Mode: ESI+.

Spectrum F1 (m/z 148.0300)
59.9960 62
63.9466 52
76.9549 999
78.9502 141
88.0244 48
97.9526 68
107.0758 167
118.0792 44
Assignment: Likely inorganic or metal-containing ion. Estimated probability 0.65. Retention time: 6.2 min.

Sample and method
Source: Bacillus velezensis
Instrument: Xevo G2 Q-Tof
Preparation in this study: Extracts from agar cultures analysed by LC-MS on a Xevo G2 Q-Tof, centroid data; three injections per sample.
Treatment: monoculture (no co-culture partner)
Medium: PDA
Study: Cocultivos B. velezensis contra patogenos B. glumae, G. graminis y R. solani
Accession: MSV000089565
